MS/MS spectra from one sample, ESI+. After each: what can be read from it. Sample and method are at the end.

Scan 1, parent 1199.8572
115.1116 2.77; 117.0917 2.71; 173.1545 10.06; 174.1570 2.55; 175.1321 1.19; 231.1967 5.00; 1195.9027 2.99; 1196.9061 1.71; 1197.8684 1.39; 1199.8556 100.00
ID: Low-mass fragments fit 173.1545 C10H21O2+, 117.0917 C6H13O2+. tR 8.5 min.

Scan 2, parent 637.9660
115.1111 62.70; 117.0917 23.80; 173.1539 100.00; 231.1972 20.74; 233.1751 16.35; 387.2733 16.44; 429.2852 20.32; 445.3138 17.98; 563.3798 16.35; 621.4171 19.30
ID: Low-mass fragments fit 117.0917 C6H13O2+. tR 8.6 min.

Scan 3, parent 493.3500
99.1167 12.47 C7H15+; 101.0679 13.62; 134.0711 10.63; 242.2821 10.39; 327.2536 100.00 C19H35O4+; 328.2144 10.16; 328.2600 11.78; 329.2611 12.47; 491.3603 15.71; 493.3499 32.57 C27H50NaO6+ (precursor)
ID: Ion formula probably C27H50NaO6+. tR 8.7 min.

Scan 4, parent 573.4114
315.1561 53.17 C17H24NaO4+; 316.1632 10.38 C17H25NaO4+•; 317.1729 100.00 C17H26NaO4+; 318.1773 21.73; 319.1884 42.97; 571.0499 15.33; 571.3913 26.83; 571.4461 10.22; 571.7112 10.22; 573.4114 31.15 C33H58NaO6+ (precursor)
ID: Likely formula C33H58O6 ([M+Na]+, ion C33H58NaO6+). A better scan would help confirm this. tR 8.7 min.

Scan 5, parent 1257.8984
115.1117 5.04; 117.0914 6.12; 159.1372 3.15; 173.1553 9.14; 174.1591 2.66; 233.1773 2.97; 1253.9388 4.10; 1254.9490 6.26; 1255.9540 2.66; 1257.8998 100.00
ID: Low-mass fragments fit 117.0914 C6H13O2+. tR 8.7 min.

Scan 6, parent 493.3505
109.1020 8.76 C8H13+; 127.1112 42.87 C8H15O+; 128.1142 4.14; 309.1075 4.73; 327.2531 100.00 C19H35O4+; 328.2558 22.69; 329.2590 5.91; 349.2355 28.61 C19H34NaO4+; 350.2379 9.28; 493.3498 73.93 C27H50NaO6+ (precursor)
ID: Ion formula probably C27H50NaO6+. tR 8.8 min.

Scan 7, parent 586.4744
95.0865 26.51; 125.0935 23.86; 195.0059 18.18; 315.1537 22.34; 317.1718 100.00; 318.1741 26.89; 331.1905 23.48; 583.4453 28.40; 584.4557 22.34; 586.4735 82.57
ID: Low-mass fragments fit 95.0865 C7H11+. tR 8.8 min.

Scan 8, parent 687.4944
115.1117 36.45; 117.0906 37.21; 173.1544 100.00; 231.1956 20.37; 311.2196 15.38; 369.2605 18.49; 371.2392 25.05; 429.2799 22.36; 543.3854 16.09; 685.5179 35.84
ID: Low-mass fragments fit 173.1544 C10H21O2+. tR 9.0 min.

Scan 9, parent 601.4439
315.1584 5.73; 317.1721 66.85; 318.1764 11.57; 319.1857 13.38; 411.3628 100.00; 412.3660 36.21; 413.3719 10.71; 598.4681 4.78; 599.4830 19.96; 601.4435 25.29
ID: Ion formula probably C37H61O6+. A better scan would help confirm this. tR 9.1 min.

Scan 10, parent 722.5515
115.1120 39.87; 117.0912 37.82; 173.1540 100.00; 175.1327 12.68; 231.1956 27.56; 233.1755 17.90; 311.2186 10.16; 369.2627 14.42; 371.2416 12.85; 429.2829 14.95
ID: Tentative formulas, best first: C37H76N3O10+ (83% of fragment height). tR 9.2 min.

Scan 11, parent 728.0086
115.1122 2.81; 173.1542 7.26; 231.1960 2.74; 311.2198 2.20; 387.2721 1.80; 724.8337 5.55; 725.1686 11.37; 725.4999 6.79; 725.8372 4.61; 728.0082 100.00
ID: Low-mass fragments fit 173.1542 C10H21O2+, 115.1122 C7H15O+. tR 9.2 min.

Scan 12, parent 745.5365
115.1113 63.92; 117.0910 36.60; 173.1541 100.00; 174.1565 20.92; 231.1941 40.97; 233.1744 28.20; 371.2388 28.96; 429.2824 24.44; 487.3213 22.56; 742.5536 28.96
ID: Low-mass fragments fit 173.1541 C10H21O2+. tR 9.3 min.

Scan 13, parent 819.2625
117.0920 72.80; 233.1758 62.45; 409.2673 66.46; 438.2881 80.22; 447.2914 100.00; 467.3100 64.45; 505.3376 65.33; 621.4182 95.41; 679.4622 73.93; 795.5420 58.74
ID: Low-mass fragments fit 117.0920 C6H13O2+. tR 9.3 min.

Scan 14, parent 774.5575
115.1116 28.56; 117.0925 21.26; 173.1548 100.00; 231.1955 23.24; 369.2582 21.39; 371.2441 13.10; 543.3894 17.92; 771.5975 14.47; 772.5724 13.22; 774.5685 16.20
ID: Low-mass fragments fit 173.1548 C10H21O2+. tR 9.4 min.

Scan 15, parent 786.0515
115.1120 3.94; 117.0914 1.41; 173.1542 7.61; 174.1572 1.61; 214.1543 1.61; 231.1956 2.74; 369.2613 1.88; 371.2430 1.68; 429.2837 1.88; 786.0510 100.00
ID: Low-mass fragments fit 173.1542 C10H21O2+, 117.0914 C6H13O2+. tR 9.5 min.

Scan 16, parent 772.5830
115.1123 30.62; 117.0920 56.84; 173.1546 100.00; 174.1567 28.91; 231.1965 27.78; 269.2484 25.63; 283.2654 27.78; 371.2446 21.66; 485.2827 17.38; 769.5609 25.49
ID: Low-mass fragments fit 173.1546 C10H21O2+, 117.0920 C6H13O2+, 115.1123 C7H15O+. tR 9.5 min.

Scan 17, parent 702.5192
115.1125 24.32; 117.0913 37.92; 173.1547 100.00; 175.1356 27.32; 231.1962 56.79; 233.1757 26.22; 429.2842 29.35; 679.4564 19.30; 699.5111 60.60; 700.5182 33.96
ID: Low-mass fragments fit 173.1547 C10H21O2+, 117.0913 C6H13O2+, 115.1125 C7H15O+. tR 9.5 min.

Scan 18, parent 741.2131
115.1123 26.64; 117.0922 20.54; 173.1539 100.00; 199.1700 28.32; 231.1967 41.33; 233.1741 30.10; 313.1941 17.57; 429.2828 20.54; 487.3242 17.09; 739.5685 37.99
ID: Low-mass fragments fit 115.1123 C7H15O+. tR 9.5 min.

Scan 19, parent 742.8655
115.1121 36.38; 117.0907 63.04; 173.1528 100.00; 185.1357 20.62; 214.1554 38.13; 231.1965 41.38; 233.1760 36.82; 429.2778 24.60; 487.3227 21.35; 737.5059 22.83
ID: Low-mass fragments fit 115.1121 C7H15O+. tR 9.6 min.

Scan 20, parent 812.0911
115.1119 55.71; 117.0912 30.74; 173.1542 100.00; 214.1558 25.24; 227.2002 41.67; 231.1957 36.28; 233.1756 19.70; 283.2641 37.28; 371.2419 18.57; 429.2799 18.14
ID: Low-mass fragments fit 173.1542 C10H21O2+. tR 9.6 min.

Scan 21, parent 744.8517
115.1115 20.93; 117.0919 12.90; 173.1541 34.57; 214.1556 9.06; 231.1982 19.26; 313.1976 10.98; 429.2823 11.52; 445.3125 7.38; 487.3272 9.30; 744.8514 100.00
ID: Low-mass fragments fit 173.1541 C10H21O2+, 117.0919 C6H13O2+. tR 9.6 min.

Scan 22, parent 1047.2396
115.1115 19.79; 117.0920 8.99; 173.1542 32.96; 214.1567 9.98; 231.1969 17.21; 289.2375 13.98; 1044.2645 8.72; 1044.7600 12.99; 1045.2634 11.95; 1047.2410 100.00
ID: Low-mass fragments fit 173.1542 C10H21O2+, 117.0920 C6H13O2+. tR 9.7 min.

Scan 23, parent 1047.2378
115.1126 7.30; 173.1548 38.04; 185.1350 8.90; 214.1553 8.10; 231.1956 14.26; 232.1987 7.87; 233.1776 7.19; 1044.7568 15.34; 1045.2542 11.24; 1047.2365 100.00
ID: Low-mass fragments fit 115.1126 C7H15O+. tR 9.8 min.

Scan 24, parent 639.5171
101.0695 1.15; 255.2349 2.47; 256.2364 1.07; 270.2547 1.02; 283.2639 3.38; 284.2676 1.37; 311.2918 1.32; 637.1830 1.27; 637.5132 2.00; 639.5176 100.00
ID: No annotation. tR 9.8 min.

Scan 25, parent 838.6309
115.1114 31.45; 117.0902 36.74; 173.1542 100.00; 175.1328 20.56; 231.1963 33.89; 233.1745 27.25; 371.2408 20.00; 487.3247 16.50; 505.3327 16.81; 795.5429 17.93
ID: Low-mass fragments fit 173.1542 C10H21O2+. tR 9.8 min.

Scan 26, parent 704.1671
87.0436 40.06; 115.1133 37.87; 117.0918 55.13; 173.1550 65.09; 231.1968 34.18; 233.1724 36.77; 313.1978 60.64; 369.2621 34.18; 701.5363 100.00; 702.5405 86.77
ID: Low-mass fragments fit 117.0918 C6H13O2+, 87.0436 C4H7O2+. tR 9.9 min.

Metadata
Organism or sample type: Homo sapiens
Acquired on: maXis
This injection: side: Right; method: reverse phase C18, ESI positive, maXis Impact HD; treatment: immunosuppressant therapy after organ transplant; extract: methanol 100%; material: hand skin swab; clinical group: transplant recipients, chronic illness; time: clinic visit
Title: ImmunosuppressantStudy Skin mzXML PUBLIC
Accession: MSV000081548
